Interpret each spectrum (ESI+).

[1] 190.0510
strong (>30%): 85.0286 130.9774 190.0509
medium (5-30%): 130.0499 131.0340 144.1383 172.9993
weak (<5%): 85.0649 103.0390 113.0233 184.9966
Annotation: Losses from the precursor: C3H9N to 130.9774. Elutes at 0.7 min.

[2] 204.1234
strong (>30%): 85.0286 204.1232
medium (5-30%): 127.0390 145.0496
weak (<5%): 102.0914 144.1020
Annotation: Losses from the precursor: C3H9N to 145.0496. Formula candidates: C9H18NO4+ (77% of fragment height). Under C9H18NO4+: fragments: 145.0496 C6H9O4+, 144.1020 C7H14NO2+, 127.0390 C6H7O3+, 102.0914 C5H12NO+, 85.0286 C4H5O2+. Elutes at 0.7 min.

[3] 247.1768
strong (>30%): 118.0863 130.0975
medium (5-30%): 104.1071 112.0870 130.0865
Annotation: Formula candidates: C10H23N4O3+ (89% of fragment height). If right, neutral C10H22N4O3, [M+H]+. Under C10H23N4O3+: fragment formulas: 130.0975 C5H12N3O+, 130.0865 C6H12NO2+, 118.0863 C5H12NO2+, 112.0870 C5H10N3+, 104.1071 C5H14NO+. Elutes at 0.8 min.

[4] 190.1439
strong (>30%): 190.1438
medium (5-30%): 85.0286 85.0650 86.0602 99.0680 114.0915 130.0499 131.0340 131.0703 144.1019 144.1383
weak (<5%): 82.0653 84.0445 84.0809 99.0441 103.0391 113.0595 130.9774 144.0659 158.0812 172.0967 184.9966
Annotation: Likely formula C9H19NO3 ([M+H]+, ion C9H20NO3+). Confidence 0.84. Elutes at 0.8 min.
Peaks: 82.0653: C5H8N+ | 84.0445: C4H6NO+ | 84.0809: C5H10N+ | 85.0286: C4H5O2+ | 85.0650: C5H9O+ | 86.0602: C4H8NO+ | 99.0441: C5H7O2+ (loss of C4H13NO) | 103.0391: C4H7O3+ (loss of C5H13N) | 113.0595: C6H9O2+ (loss of C3H11NO) | 114.0915: C6H12NO+ (loss of C3H8O2) | 131.0703: C6H11O3+ (loss of C3H9N) | 144.1019: C7H14NO2+ (loss of C2H6O) | 144.1383: C8H18NO+ (loss of CH2O2) | 190.1438: precursor

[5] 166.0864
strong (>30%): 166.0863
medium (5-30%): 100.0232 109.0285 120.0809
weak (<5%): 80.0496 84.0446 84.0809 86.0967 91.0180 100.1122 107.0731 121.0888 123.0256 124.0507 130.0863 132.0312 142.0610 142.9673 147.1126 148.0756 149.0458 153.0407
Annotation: Ion formula C9H12NO2+; adduct and structure open. May be an in-source fragment. Confidence 0.98. Elutes at 0.9 min.
Peaks: 80.0496: C5H6N+ (loss of C4H6O2) | 84.0446: C4H6NO+ (loss of C5H6O) | 84.0809: C5H10N+ (loss of C4H2O2) | 107.0731: C7H9N+• | 109.0285: C6H5O2+ (loss of C3H7N) | 120.0809: C8H10N+ (loss of CH2O2) | 121.0888: C8H11N+• | 148.0756: C9H10NO+ (loss of H2O) | 166.0863: precursor

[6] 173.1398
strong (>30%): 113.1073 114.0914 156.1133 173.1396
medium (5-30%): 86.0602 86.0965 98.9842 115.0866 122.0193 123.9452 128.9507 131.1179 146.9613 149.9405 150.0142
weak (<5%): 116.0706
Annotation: Likely Acetylagmatine, CC(=O)NCCCCNC(=N)N (C7H16N4O, [M+H]+). Likely class: Carboxylic acids and derivatives. Confidence 0.77. Elutes at 0.9 min.
Candidates for C7H16N4O [M+H]+, with the chance of each: 77% Acetylagmatine, CC(=O)NCCCCNC(=N)N | 23% not listed
Peaks: 86.0602: C4H8NO+ (loss of C3H9N3) | 86.0965: C5H12N+ (loss of C2H5N3O) | 113.1073: C6H13N2+ (loss of CH4N2O) | 114.0914: C6H12NO+ (loss of CH5N3) | 115.0866: C5H11N2O+ (loss of C2H6N2) | 131.1179: C6H15N2O+ (loss of CH2N2) | 156.1133: C7H14N3O+ (loss of NH3) | 173.1396: precursor

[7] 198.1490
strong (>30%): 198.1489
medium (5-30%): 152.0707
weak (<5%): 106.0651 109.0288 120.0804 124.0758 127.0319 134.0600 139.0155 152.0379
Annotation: Best ion formula, uncertain: C11H20NO2+. Elutes at 0.9 min.

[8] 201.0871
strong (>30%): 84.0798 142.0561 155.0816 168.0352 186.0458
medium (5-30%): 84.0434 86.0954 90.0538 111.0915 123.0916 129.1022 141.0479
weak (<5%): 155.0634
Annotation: Best ion formula, uncertain: C8H13N2O4+. This spectrum alone may not be enough to confirm it. Elutes at 1.0 min.

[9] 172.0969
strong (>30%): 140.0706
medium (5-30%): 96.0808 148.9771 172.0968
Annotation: Likely formula C8H13NO3 ([M+H]+, ion C8H14NO3+). Confidence 0.75. Elutes at 1.1 min.
Peaks: 96.0808: C6H10N+ (loss of C2H4O3) | 140.0706: C7H10NO2+ (loss of CH4O) | 172.0968: precursor

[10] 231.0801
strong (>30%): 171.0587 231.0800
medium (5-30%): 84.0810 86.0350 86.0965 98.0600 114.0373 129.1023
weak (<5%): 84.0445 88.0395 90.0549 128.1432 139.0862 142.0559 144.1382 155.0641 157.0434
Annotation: Losses from the precursor: C2H4O2 to 171.0587. Formula candidates: C9H15N2O3S+ (87% of fragment height). If right, neutral C9H14N2O3S, [M+H]+. Under C9H15N2O3S+: fragments: 171.0587 C7H11N2OS+, 157.0434 C6H9N2OS+, 155.0641 C7H11N2S+, 139.0862 C7H11N2O+, 129.1023 C6H13N2O+, 114.0373 C5H8NS+, 98.0600 C5H8NO+, 90.0549 C3H8NO2+, 88.0395 C3H6NO2+, 86.0965 C5H12N+, 84.0810 C5H10N+, 84.0445 C4H6NO+. Elutes at 1.2 min.

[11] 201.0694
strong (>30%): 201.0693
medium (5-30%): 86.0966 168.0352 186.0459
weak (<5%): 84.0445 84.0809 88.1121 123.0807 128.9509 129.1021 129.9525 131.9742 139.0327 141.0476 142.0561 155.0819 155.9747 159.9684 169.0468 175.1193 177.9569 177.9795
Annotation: Likely formula C8H12N2O2S ([M+H]+, ion C8H13N2O2S+). Confidence 0.83. Elutes at 1.2 min.
Peaks: 84.0445: C4H6NO+ | 84.0809: C5H10N+ | 86.0966: C5H12N+ | 123.0807: C8H11O+ (loss of H2N2OS) | 129.1021: C6H13N2O+ (loss of C2OS) | 139.0327: C6H7N2S+ (loss of C2H6O2) | 141.0476: C6H9N2S+ (loss of C2H4O2) | 155.0819: C7H11N2O2+ (loss of CH2S) | 168.0352: C7H8N2OS+• | 186.0459: C7H10N2O2S+• | 201.0693: precursor

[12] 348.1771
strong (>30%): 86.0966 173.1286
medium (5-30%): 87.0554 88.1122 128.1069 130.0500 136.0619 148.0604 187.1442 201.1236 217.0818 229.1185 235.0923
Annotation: Likely formula C14H25N3O7 ([M+H]+, ion C14H26N3O7+). Likely class: Polypeptides. Confidence 0.99. Elutes at 1.3 min.
Candidates for C14H25N3O7 [M+H]+, with the chance of each: 17% Leu-Ser-Glu, CC(C)CC(N)C(=O)NC(CO)C(=O)NC(CCC(=O)O)C(=O)O | 83% not listed
Peaks: 86.0966: C5H12N+ | 87.0554: C3H7N2O+ | 88.1122: C5H14N+ | 128.1069: C7H14NO+ | 130.0500: C5H8NO3+ | 148.0604: C5H10NO4+ | 173.1286: C8H17N2O2+ | 187.1442: C9H19N2O2+ | 201.1236: C9H17N2O3+ | 217.0818: C8H13N2O5+ | 229.1185: C10H17N2O4+ | 235.0923: C8H15N2O6+

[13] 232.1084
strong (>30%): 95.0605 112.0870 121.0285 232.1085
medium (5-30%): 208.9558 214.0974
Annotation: Tentatively 4-hydroxy-N-[2-(1H-imidazol-5-yl)ethyl]benzamide, O=C(NCCc1cnc[nH]1)c1ccc(O)cc1 (C12H13N3O2, [M+H]+). Likely class: Benzene and substituted derivatives. Confidence 0.57. Elutes at 1.6 min.
Candidates for C12H13N3O2 [M+H]+, with the chance of each: 57% 4-hydroxy-N-[2-(1H-imidazol-5-yl)ethyl]benzamide, O=C(NCCc1cnc[nH]1)c1ccc(O)cc1 | 43% not listed
Peaks: 95.0605: C5H7N2+ | 112.0870: C5H10N3+ | 121.0285: C7H5O2+ | 214.0974: C12H12N3O+ (loss of H2O) | 232.1085: precursor

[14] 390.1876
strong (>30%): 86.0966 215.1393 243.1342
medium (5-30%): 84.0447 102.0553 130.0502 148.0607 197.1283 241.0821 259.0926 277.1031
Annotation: Tentatively Leu-Glu-Glu, CC(C)CC(N)C(=O)NC(CCC(=O)O)C(=O)NC(CCC(=O)O)C(=O)O or a related isomer (C16H27N3O8, [M+H]+). Likely class: Polypeptides. Confidence 0.52. Elutes at 1.6 min.
Candidates for C16H27N3O8 [M+H]+, with the chance of each: 40% Leu-Glu-Glu, CC(C)CC(N)C(=O)NC(CCC(=O)O)C(=O)NC(CCC(=O)O)C(=O)O | 6% Ile-Glu-Glu, CCC(C)C(N)C(=O)NC(CCC(=O)O)C(=O)NC(CCC(=O)O)C(=O)O | 54% not listed
Peaks: 84.0447: C4H6NO+ | 86.0966: C5H12N+ | 102.0553: C4H8NO2+ | 130.0502: C5H8NO3+ | 148.0607: C5H10NO4+ | 197.1283: C10H17N2O2+ | 215.1393: C10H19N2O3+ | 241.0821: C10H13N2O5+ | 243.1342: C11H19N2O4+ | 259.0926: C10H15N2O6+ | 277.1031: C10H17N2O7+

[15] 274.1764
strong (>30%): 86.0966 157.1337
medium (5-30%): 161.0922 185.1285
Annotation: Likely formula C12H23N3O4 ([M+H]+, ion C12H24N3O4+). Likely class: Polypeptides. Confidence 0.99. Elutes at 1.7 min.
Candidates for C12H23N3O4 [M+H]+, with the chance of each: 13% Ile-Ala-Ala, CCC(C)C(N)C(=O)NC(C)C(=O)NC(C)C(=O)O | 7% Leu-Ala-Ala, CC(C)CC(N)C(=O)NC(C)C(=O)NC(C)C(=O)O | 5% Ala-Ile-Ala, CCC(C)C(NC(=O)C(C)N)C(=O)NC(C)C(=O)O | 3% Ala-Leu-Ala, CC(C)CC(NC(=O)C(C)N)C(=O)NC(C)C(=O)O | 72% not listed
Peaks: 86.0966: C5H12N+ | 157.1337: C8H17N2O+ | 161.0922: C6H13N2O3+ | 185.1285: C9H17N2O2+ (loss of C3H7NO2)

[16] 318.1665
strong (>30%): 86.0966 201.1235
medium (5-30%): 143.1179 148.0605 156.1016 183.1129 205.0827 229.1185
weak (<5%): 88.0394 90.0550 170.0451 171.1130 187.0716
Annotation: Tentatively Ile-Asp-Ala, CCC(C)C(N)C(=O)NC(CC(=O)O)C(=O)NC(C)C(=O)O or a related isomer (C13H23N3O6, [M+H]+). Likely class: Polypeptides. Confidence 0.52. Elutes at 1.8 min.
Candidates for C13H23N3O6 [M+H]+, with the chance of each: 43% Ile-Asp-Ala, CCC(C)C(N)C(=O)NC(CC(=O)O)C(=O)NC(C)C(=O)O | 9% Leu-Asp-Ala, CC(C)CC(N)C(=O)NC(CC(=O)O)C(=O)NC(C)C(=O)O | 48% not listed
Peaks: 86.0966: C5H12N+ | 88.0394: C3H6NO2+ | 90.0550: C3H8NO2+ | 143.1179: C7H15N2O+ | 148.0605: C5H10NO4+ | 156.1016: C8H14NO2+ | 170.0451: C7H8NO4+ | 171.1130: C8H15N2O2+ | 183.1129: C9H15N2O2+ | 187.0716: C7H11N2O4+ | 201.1235: C9H17N2O3+ | 205.0827: C7H13N2O5+ | 229.1185: C10H17N2O4+ (loss of C3H7NO2)

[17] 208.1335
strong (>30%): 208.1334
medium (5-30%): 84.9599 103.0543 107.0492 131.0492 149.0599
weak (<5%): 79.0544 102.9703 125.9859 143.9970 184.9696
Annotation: Likely Phenylalanine betaine, C[N+](C)(C)C(Cc1ccccc1)C(=O)[O-] (C12H18NO2, [M]+). Confidence 0.81. Elutes at 2.0 min.
Candidates for C12H17NO2 [M]+, with the chance of each: 81% Phenylalanine betaine, C[N+](C)(C)C(Cc1ccccc1)C(=O)[O-] | 19% not listed
Peaks: 79.0544: C6H7+ | 103.0543: C8H7+ | 107.0492: C7H7O+ | 131.0492: C9H7O+ (loss of C3H11NO) | 149.0599: C9H9O2+ (loss of C3H9N) | 208.1334: precursor

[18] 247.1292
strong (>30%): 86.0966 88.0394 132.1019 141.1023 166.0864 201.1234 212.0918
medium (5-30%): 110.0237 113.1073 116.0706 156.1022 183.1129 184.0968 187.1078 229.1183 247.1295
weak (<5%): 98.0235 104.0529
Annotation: Likely formula C10H18N2O5 ([M+H]+, ion C10H19N2O5+). Likely class: Carboxylic acids and derivatives. Confidence 0.98. Elutes at 2.0 min.
Candidates for C10H18N2O5 [M+H]+, with the chance of each: 30% aspartylleucine, CC(C)CC(NC(=O)C(N)CC(=O)O)C(=O)O | 23% Asp-Ile, CCC(C)C(NC(=O)C(N)CC(=O)O)C(=O)O | 47% not listed
Peaks: 86.0966: C5H12N+ | 88.0394: C3H6NO2+ | 98.0235: C4H4NO2+ | 110.0237: C5H4NO2+ | 113.1073: C6H13N2+ | 116.0706: C5H10NO2+ | 132.1019: C6H14NO2+ | 141.1023: C7H13N2O+ | 156.1022: C8H14NO2+ (loss of C2H5NO3) | 166.0864: C9H12NO2+ (loss of CH7NO3) | 183.1129: C9H15N2O2+ (loss of CH2O2 + H2O) | 184.0968: C9H14NO3+ (loss of CH5NO2) | 187.1078: C8H15N2O3+ (loss of C2H4O2) | 201.1234: C9H17N2O3+ (loss of CH2O2) | 212.0918: C10H14NO4+ (loss of H2O + NH3) | 229.1183: C10H17N2O4+ (loss of H2O) | 247.1295: precursor

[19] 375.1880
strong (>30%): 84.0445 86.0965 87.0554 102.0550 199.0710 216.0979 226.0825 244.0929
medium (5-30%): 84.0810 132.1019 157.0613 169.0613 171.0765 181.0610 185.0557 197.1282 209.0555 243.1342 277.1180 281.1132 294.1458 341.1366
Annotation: Tentatively Asn-Glu-Ile, CCC(C)C(NC(=O)C(CCC(=O)O)NC(=O)C(N)CC(N)=O)C(=O)O or a related isomer (C15H26N4O7, [M+H]+). Confidence 0.50. Elutes at 2.4 min.
Candidates for C15H26N4O7 [M+H]+, with the chance of each: 7% Asn-Glu-Ile, CCC(C)C(NC(=O)C(CCC(=O)O)NC(=O)C(N)CC(N)=O)C(=O)O | 6% Asn-Glu-Leu, CC(C)CC(NC(=O)C(CCC(=O)O)NC(=O)C(N)CC(N)=O)C(=O)O | 87% not listed
Peaks: 84.0445: C4H6NO+ | 84.0810: C5H10N+ | 86.0965: C5H12N+ | 87.0554: C3H7N2O+ | 102.0550: C4H8NO2+ | 132.1019: C6H14NO2+ | 157.0613: C6H9N2O3+ | 169.0613: C7H9N2O3+ | 171.0765: C7H11N2O3+ | 181.0610: C8H9N2O3+ | 185.0557: C7H9N2O4+ | 197.1282: C10H17N2O2+ | 199.0710: C8H11N2O4+ | 216.0979: C8H14N3O4+ | 226.0825: C9H12N3O4+ | 243.1342: C11H19N2O4+ | 244.0929: C9H14N3O5+ | 277.1180: C14H17N2O4+ (loss of CH10N2O3) | 281.1132: C13H17N2O5+ (loss of C2H10N2O2) | 294.1458: C14H20N3O4+ (loss of CH7NO3)

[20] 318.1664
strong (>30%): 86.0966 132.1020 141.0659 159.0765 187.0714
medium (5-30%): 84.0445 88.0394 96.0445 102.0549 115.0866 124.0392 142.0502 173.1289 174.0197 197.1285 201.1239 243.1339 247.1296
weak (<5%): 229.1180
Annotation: Tentatively Gly-Glu-Leu, CC(C)CC(NC(=O)C(CCC(=O)O)NC(=O)CN)C(=O)O or a related isomer (C13H23N3O6, [M+H]+). Likely class: Carboxylic acids and derivatives. Confidence 0.51. Elutes at 2.4 min.
Candidates for C13H23N3O6 [M+H]+, with the chance of each: 33% Gly-Glu-Leu, CC(C)CC(NC(=O)C(CCC(=O)O)NC(=O)CN)C(=O)O | 9% Gly-Glu-Ile, CCC(C)C(NC(=O)C(CCC(=O)O)NC(=O)CN)C(=O)O | 58% not listed
Peaks: 84.0445: C4H6NO+ | 86.0966: C5H12N+ | 88.0394: C3H6NO2+ | 96.0445: C5H6NO+ | 102.0549: C4H8NO2+ | 115.0866: C5H11N2O+ | 124.0392: C6H6NO2+ | 132.1020: C6H14NO2+ | 141.0659: C6H9N2O2+ | 142.0502: C6H8NO3+ | 159.0765: C6H11N2O3+ | 173.1289: C8H17N2O2+ | 187.0714: C7H11N2O4+ | 197.1285: C10H17N2O2+ | 201.1239: C9H17N2O3+ | 229.1180: C10H17N2O4+ (loss of C3H7NO2) | 243.1339: C11H19N2O4+ (loss of C2H5NO2) | 247.1296: C10H19N2O5+ (loss of C3H5NO)

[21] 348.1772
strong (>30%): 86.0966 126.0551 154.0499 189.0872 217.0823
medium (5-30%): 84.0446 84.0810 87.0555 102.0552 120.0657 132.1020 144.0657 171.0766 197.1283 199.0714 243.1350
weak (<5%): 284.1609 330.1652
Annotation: Tentatively Ser-Glu-Ile, CCC(C)C(NC(=O)C(CCC(=O)O)NC(=O)C(N)CO)C(=O)O or a related isomer (C14H25N3O7, [M+H]+). Likely class: Carboxylic acids and derivatives. Confidence 0.52. Elutes at 2.5 min.
Candidates for C14H25N3O7 [M+H]+, with the chance of each: 24% Ser-Glu-Leu, CC(C)CC(NC(=O)C(CCC(=O)O)NC(=O)C(N)CO)C(=O)O | 7% Ser-Glu-Ile, CCC(C)C(NC(=O)C(CCC(=O)O)NC(=O)C(N)CO)C(=O)O | 69% not listed
Peaks: 84.0446: C4H6NO+ | 84.0810: C5H10N+ | 86.0966: C5H12N+ | 87.0555: C3H7N2O+ | 102.0552: C4H8NO2+ | 120.0657: C4H10NO3+ | 126.0551: C6H8NO2+ | 132.1020: C6H14NO2+ | 144.0657: C6H10NO3+ | 154.0499: C7H8NO3+ | 171.0766: C7H11N2O3+ | 189.0872: C7H13N2O4+ | 197.1283: C10H17N2O2+ | 199.0714: C8H11N2O4+ | 217.0823: C8H13N2O5+ | 243.1350: C11H19N2O4+ | 284.1609: C13H22N3O4+ (loss of CH2O2 + H2O) | 330.1652: C14H24N3O6+ (loss of H2O)

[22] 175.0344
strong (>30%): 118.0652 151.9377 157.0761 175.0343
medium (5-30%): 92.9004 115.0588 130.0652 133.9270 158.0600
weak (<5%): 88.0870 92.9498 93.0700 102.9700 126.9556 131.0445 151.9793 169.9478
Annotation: No confident match or formula. Elutes at 2.7 min.

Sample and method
Study organism: Coral
Mass spectrometer: Q Exactive
Data set: Coral Organelles
